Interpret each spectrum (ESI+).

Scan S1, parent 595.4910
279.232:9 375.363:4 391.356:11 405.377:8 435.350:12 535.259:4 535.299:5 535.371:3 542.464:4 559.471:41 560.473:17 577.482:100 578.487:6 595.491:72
Likely formula C36H66O6 ([M+H]+, ion C36H67O6+). Confidence 0.85. Elutes at 2.2 min.
Peaks:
- 279.232 = C18H31O2+
- 391.356 = C26H47O2+
- 435.350 = C27H47O4+
- 559.471 = C36H63O4+ loss of 2 H2O
- 577.482 = C36H65O5+ loss of H2O
- 595.491 = C36H67O6+ (precursor)

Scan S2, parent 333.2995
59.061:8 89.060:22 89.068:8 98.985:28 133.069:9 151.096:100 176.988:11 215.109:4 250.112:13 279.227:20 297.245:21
Ion formula probably C19H41O4+. Elutes at 2.2 min.

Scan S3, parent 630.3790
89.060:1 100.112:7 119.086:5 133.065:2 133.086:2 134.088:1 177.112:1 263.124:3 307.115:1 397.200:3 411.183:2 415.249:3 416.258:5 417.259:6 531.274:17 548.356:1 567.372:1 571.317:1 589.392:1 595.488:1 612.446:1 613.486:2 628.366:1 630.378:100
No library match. No confident formula. Fragments with one fitting formula: 119.086 C9H11+, 100.112 C6H14N+. Elutes at 2.2 min.

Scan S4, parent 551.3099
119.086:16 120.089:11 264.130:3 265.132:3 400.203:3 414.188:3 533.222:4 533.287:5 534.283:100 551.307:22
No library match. No confident formula. Neutral losses: NH3 to 534.283. Fragments with one fitting formula: 119.086 C9H11+. Elutes at 2.1 min.

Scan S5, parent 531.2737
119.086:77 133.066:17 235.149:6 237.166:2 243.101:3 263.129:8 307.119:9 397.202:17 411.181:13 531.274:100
Ion formula probably C33H39O6+. Another ion of the same compound would help confirm this. Confidence 0.86. Elutes at 2.1 min.
Peaks:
- 119.086 = C9H11+
- 133.066 = C9H9O+
- 235.149 = C18H19+
- 243.101 = C15H15O3+
- 263.129 = C15H19O4+
- 307.119 = C16H19O6+
- 397.202 = C24H29O5+
- 411.181 = C24H27O6+
- 531.274 = C33H39O6+ (precursor)

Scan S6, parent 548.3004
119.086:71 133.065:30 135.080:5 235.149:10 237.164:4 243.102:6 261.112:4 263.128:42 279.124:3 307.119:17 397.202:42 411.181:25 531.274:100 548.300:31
Likely formula C33H38O6 ([M+NH4]+, ion C33H42NO6+). Confidence 0.89. Elutes at 2.1 min.
Peaks:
- 119.086 = C9H11+
- 133.065 = C9H9O+
- 135.080 = C9H11O+
- 235.149 = C18H19+
- 243.102 = C15H15O3+
- 263.128 = C15H19O4+
- 307.119 = C16H19O6+
- 397.202 = C24H29O5+
- 411.181 = C24H27O6+
- 531.274 = C33H39O6+ loss of NH3
- 548.300 = C33H42NO6+ (precursor)

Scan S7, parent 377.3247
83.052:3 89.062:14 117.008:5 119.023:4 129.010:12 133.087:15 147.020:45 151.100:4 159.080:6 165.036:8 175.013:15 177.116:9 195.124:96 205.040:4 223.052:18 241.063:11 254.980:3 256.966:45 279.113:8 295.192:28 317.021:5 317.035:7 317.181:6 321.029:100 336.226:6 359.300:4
Ion formula probably C21H45O5+. Elutes at 2.1 min.

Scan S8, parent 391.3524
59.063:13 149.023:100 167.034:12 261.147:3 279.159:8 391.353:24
Ion formula C21H47N2O4+; adduct and structure open. Another ion of the same compound would help confirm this. Elutes at 2.2 min.

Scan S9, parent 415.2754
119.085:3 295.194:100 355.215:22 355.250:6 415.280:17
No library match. Ranked ion formulas (unconfirmed): C28H35N2O+ 0.18. Elutes at 2.2 min.

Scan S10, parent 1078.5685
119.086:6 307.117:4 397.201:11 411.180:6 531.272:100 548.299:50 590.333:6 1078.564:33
Ion formula probably C66H80NO12+. Another ion of the same compound would help confirm this. Much of the strong signal is not assigned to this ion. Elutes at 2.1 min.

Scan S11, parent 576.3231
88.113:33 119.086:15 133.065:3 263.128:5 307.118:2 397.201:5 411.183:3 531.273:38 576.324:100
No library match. No confident formula. Fragments with one fitting formula: 119.086 C9H11+, 88.113 C5H14N+. Elutes at 2.1 min.

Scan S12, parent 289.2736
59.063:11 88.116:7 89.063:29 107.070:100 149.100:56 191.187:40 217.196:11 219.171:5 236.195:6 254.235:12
Ion formula probably C17H37O3+. Elutes at 2.3 min.

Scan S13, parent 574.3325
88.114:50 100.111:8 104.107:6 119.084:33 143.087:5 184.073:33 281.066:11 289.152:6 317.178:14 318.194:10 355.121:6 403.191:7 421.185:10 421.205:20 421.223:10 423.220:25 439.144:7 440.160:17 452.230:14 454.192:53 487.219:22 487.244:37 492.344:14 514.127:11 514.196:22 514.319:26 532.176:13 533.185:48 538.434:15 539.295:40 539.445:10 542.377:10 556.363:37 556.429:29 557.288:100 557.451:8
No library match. No confident formula. Neutral losses: H2O + NH3 to 539.295. Fragments with one fitting formula: 104.107 C5H14NO+, 100.111 C6H14N+. Elutes at 2.2 min.

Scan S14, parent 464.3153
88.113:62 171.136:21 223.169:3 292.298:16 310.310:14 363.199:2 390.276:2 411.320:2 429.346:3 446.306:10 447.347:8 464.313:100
A weak lead: LPE O-18:2, C23H46NO6P, [M+H]+. Confidence 0.67. Elutes at 2.1 min.
Peaks:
- 88.113 = C5H14N+
- 223.169 = C14H23O2+
- 310.310 = C20H40NO+
- 446.306 = C23H45NO5P+ loss of H2O
- 464.313 = C23H47NO6P+ (precursor)

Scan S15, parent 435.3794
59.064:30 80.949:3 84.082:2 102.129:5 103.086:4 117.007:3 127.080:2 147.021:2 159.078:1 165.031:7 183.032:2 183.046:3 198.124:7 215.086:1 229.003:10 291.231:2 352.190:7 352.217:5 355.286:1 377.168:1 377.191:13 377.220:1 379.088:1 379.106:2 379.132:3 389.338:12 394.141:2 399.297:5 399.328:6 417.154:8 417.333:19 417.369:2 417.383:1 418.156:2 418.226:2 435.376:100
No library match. No confident formula. Neutral losses: C2H6O to 389.338. Fragments with one fitting formula: 103.086 C4H11N2O+, 102.129 C6H16N+, 84.082 C5H10N+. Elutes at 2.2 min.

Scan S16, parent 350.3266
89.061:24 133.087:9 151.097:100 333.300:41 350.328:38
[M+NH4]+ of C19H40O4; a weak lead is 2-[2-(2-tridecoxyethoxy)ethoxy]ethanol, CCCCCCCCCCCCCOCCOCCOCCO or something close to it. Class: Organooxygen compounds. Confidence 0.51. Elutes at 2.2 min.
Candidates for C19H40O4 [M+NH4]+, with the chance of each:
- 2-[2-(2-tridecoxyethoxy)ethoxy]ethanol, CCCCCCCCCCCCCOCCOCCOCCO (51%)
- not listed (49%)
Peaks:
- 151.097 = C6H15O4+
- 333.300 = C19H41O4+ loss of NH3
- 350.328 = C19H44NO4+ (precursor)

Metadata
Organism: Homo sapiens
Method: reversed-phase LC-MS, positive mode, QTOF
Clinical group: scleroderma, low risk of PAH
Treatment: rest
Material: plasma
Dataset: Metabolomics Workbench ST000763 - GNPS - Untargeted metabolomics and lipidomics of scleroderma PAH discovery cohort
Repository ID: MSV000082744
